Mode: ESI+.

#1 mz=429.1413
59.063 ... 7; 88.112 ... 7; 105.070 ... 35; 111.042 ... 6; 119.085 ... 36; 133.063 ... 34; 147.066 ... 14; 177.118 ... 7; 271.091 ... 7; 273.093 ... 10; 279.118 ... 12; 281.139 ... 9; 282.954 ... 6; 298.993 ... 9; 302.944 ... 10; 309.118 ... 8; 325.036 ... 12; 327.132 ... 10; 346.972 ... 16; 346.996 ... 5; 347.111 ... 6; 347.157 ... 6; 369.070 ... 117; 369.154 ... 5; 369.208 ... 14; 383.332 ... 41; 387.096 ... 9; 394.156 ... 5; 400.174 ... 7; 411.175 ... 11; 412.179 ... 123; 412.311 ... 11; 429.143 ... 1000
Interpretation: Low-mass fragments fit 119.085 C9H11+, 105.070 C8H9+, 88.112 C5H14N+. Elutes at 0.5 min.

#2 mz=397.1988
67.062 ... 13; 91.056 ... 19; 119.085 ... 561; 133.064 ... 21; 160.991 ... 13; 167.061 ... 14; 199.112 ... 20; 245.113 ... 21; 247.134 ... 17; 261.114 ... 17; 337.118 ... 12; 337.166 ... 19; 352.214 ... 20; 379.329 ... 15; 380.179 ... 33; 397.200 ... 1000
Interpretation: Ion formula C24H29O5+; adduct and structure open. This scan alone may not settle the call. Elutes at 0.5 min.
Possible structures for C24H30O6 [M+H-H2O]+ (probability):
  Dimethyldibenzylidene sorbitol, Cc1ccc(C2OC3COC(c4ccc(C)c(C)c4)OC3C(C(O)CO)O2)cc1C: 17%
  Cc1ccc(C)c(C2OC3COC(c4cc(C)ccc4C)OC3C(C(O)CO)O2)c1: 6%
  something else: 77%

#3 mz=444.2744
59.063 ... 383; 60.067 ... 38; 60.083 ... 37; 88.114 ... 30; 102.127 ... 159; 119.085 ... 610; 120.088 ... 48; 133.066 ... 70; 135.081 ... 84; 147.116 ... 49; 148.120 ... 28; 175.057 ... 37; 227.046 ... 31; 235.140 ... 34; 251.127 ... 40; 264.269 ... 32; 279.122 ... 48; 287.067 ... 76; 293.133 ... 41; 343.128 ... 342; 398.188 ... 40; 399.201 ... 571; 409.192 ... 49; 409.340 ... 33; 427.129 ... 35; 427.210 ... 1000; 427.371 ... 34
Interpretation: Low-mass fragments fit 135.081 C9H11O+, 119.085 C9H11+, 102.127 C6H16N+. Elutes at 0.9 min.

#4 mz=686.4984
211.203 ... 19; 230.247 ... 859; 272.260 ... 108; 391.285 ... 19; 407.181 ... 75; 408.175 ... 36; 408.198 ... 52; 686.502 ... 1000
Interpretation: Candidate ion formulas, none certain: C34H73NO10P+ 0.14. Elutes at 1.0 min.

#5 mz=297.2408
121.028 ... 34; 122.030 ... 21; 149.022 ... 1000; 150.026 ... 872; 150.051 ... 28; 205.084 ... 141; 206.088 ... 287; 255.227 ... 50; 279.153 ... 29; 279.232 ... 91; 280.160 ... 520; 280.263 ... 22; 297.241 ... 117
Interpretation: Tentative composition C18H33O3+. The call may need more than this one scan. Some main peaks are unassigned, so the spectrum may be mixed. Elutes at 1.6 min.

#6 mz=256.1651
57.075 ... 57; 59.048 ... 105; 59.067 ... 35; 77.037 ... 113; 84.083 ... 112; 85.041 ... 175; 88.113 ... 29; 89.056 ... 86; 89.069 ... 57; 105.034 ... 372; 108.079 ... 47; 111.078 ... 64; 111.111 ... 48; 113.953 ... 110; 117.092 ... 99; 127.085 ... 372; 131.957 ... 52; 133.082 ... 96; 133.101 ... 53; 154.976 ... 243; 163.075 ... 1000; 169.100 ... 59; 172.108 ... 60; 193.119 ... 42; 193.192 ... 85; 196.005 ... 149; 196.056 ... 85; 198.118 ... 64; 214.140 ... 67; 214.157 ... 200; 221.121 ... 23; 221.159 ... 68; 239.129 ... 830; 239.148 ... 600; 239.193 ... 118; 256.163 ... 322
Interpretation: Tentative composition C12H22N3O3+. This scan alone may not settle the call. Elutes at 1.6 min.

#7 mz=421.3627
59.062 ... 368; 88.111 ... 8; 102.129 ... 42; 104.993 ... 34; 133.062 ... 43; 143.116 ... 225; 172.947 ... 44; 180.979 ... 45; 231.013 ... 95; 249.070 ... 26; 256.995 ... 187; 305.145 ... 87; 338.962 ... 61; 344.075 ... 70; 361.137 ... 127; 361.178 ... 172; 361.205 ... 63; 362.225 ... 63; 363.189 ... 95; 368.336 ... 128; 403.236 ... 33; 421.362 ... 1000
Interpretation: Tentative composition C22H49N2O5+. This ion alone may not settle the call. Elutes at 1.8 min.

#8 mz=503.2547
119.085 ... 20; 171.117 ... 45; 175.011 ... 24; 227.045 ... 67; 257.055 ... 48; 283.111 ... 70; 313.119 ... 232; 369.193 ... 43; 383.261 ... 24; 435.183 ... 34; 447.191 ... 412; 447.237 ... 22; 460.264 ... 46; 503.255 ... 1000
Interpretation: Candidate ion formulas, none certain: C30H35N2O5+ 0.09. Mass differences fit C4H8 to 447.191. Low-mass fragments fit 171.117 C13H15+. Elutes at 2.1 min.

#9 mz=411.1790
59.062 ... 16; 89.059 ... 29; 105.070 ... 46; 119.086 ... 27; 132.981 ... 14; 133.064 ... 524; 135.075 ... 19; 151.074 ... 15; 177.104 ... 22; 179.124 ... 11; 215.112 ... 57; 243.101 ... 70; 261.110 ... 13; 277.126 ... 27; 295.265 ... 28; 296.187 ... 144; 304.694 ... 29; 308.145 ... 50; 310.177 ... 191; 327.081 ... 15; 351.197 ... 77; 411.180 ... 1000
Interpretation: Tentative composition C24H27O6+. Elutes at 2.2 min.
Possible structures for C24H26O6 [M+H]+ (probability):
  Cc1cc(C)cc(C(=O)OC2COC3C(OC(=O)c4cc(C)cc(C)c4)COC23)c1 (in silico): 14%
  something else: 86%

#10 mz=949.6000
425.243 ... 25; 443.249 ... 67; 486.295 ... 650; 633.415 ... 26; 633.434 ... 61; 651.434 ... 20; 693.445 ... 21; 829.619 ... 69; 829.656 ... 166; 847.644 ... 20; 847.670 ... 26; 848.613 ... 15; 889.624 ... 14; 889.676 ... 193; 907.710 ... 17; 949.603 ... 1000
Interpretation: Likely the lipid LPE O-18:2 (C23H46NO6P, [2M+Na]+). This ion alone may not settle the call. Elutes at 2.3 min.

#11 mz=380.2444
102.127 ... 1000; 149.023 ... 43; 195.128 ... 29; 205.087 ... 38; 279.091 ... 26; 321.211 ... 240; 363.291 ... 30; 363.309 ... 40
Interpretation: Candidate ion formulas, none certain: C18H38NO5S+ 0.11. Low-mass fragments fit 102.127 C6H16N+. Elutes at 2.5 min.

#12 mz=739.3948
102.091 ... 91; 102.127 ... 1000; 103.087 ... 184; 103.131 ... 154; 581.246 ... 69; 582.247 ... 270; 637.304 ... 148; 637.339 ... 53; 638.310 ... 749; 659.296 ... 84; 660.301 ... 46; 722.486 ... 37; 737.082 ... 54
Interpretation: Low-mass fragments fit 103.087 C4H11N2O+, 102.127 C6H16N+. Elutes at 2.7 min.

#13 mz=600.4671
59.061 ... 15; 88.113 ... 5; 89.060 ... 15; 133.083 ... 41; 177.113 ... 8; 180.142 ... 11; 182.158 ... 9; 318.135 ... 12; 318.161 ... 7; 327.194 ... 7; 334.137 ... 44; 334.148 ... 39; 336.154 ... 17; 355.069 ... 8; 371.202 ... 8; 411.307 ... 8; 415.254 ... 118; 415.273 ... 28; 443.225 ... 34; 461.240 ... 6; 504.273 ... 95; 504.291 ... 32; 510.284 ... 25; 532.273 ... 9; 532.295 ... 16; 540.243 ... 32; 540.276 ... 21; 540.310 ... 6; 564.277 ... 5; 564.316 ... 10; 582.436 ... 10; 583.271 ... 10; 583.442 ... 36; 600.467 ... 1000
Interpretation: Tentatively Polidocanol, CCCCCCCCCCCCOCCOCCOCCOCCOCCOCCOCCOCCOCCO or a related isomer (C30H62O10, [M+NH4]+). Elutes at 3.0 min.

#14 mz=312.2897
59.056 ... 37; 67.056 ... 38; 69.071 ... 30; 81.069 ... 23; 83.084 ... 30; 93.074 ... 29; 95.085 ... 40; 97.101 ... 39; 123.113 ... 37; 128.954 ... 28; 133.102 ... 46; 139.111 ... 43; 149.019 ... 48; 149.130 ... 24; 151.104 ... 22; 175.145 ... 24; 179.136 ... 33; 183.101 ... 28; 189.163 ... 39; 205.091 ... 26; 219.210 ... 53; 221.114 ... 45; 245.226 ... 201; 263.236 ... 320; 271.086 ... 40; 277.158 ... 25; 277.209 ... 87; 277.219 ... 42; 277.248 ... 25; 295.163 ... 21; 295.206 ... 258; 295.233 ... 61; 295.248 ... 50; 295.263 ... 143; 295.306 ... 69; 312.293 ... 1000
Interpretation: Mass differences fit NH3 to 295.263. Low-mass fragments fit 97.101 C7H13+, 95.085 C7H11+, 81.069 C6H9+. Elutes at 4.2 min.

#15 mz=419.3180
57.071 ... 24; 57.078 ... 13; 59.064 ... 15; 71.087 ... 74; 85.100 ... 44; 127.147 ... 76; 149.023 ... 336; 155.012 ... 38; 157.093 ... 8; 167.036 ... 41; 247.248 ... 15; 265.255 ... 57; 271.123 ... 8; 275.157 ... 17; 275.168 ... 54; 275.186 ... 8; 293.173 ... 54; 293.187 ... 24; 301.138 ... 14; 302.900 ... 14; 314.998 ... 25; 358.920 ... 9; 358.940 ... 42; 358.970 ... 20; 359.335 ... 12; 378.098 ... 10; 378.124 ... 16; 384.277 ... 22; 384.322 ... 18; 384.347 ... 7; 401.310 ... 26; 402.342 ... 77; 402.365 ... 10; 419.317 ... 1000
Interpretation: Likely formula C26H42O4 ([M+H]+, ion C26H43O4+). Class: Benzene and substituted derivatives. Elutes at 4.3 min.
Possible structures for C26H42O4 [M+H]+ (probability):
  Diisononyl phthalate, CC(C)CCCCCCOC(=O)c1ccccc1C(=O)OCCCCCCC(C)C: 12%
  bis(4,5,5-trimethylhexyl) benzene-1,2-dicarboxylate, CC(CCCOC(=O)c1ccccc1C(=O)OCCCC(C)C(C)(C)C)C(C)(C)C: 4%
  bis(4,6-dimethylheptan-2-yl) benzene-1,2-dicarboxylate, CC(C)CC(C)CC(C)OC(=O)c1ccccc1C(=O)OC(C)CC(C)CC(C)C: 4%
  CCCC(C)(C)CCCOC(=O)c1ccccc1C(=O)OCCCC(C)CC(C)C: 3%
  something else: 77%

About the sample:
Sample origin: Mus musculus
Study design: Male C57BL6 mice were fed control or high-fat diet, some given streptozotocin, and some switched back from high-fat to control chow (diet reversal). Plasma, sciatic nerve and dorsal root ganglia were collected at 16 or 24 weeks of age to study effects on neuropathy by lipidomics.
This injection: time: 24 weeks of age; treatment: high-fat diet; strain: C57BL/6; material: sciatic nerve
Data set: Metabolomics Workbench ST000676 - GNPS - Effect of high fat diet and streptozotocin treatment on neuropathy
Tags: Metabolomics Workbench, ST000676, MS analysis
